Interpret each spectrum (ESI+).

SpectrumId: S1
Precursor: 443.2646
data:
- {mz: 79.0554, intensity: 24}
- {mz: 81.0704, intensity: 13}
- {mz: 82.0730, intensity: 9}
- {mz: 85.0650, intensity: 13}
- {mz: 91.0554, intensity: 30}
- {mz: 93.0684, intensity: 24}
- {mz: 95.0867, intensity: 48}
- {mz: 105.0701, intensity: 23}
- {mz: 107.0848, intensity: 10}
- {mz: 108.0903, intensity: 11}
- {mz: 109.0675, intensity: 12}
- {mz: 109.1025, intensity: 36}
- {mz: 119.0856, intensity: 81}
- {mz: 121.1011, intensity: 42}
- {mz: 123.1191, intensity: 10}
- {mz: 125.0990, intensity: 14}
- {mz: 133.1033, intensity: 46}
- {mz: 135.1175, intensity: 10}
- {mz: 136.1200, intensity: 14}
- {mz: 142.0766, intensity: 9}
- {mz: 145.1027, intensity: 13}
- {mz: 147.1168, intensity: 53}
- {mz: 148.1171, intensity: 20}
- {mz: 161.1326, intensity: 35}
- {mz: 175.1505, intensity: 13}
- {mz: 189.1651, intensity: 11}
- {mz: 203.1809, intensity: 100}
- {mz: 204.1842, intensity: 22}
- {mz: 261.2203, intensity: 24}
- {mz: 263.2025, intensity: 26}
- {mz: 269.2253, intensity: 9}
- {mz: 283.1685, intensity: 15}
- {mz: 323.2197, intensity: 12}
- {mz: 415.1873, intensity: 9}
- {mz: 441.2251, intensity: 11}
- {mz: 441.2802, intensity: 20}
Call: Ion formula probably C23H39O8+. This scan alone may not settle the call. RT = 4.4 min

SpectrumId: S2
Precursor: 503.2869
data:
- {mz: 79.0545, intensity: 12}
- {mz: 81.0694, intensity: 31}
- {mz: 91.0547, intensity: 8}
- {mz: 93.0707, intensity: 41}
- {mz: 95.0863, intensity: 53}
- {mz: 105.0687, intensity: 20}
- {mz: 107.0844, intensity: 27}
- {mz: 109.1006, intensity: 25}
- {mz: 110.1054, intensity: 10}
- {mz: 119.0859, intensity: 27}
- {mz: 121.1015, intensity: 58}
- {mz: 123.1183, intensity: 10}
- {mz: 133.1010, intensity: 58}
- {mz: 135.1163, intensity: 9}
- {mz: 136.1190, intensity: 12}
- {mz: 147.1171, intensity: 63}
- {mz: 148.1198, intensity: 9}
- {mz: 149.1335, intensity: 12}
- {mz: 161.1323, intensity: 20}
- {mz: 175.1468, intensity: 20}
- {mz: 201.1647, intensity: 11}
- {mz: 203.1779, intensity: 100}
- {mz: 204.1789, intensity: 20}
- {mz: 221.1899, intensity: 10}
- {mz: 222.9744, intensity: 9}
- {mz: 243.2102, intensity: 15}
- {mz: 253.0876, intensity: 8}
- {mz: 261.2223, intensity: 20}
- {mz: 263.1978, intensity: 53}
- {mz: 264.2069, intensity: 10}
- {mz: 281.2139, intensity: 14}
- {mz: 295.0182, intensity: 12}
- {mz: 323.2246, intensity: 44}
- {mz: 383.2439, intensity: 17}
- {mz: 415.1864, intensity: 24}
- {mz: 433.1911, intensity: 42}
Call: Neutral losses: C6H12O6 to 323.2246. Low-mass fragments fit 161.1323 C12H17+, 147.1171 C11H15+, 135.1163 C10H15+, 133.1010 C10H13+, 121.1015 C9H13+, 119.0859 C9H11+, 109.1006 C8H13+, 95.0863 C7H11+, 91.0547 C7H7+, 81.0694 C6H9+, 79.0545 C6H7+. No formula scored well. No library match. RT = 4.4 min

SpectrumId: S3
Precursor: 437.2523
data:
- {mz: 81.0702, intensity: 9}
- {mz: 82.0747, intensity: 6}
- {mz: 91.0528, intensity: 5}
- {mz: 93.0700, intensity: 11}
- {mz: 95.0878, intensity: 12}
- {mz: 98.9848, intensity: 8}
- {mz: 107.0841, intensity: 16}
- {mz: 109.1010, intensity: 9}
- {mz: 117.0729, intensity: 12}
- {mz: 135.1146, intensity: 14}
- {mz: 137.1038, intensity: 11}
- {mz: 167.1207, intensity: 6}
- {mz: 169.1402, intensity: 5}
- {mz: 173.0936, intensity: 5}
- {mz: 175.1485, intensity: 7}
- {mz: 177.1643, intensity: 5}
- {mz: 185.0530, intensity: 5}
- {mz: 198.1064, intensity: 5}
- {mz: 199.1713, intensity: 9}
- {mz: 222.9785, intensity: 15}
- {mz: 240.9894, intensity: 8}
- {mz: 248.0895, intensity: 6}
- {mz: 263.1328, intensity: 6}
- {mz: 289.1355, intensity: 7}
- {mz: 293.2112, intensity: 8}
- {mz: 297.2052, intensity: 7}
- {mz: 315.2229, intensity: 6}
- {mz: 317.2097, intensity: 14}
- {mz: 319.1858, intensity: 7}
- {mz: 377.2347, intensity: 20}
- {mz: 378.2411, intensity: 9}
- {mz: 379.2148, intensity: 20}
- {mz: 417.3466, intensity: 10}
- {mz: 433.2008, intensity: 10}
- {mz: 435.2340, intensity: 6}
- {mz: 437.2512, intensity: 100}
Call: Ion formula probably C22H38NaO7+. This scan alone may not settle the call. RT = 4.4 min

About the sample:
Source: Homo sapiens
Mass spectrometer: maXis
Method: maXis QTOF LC-MS
Study: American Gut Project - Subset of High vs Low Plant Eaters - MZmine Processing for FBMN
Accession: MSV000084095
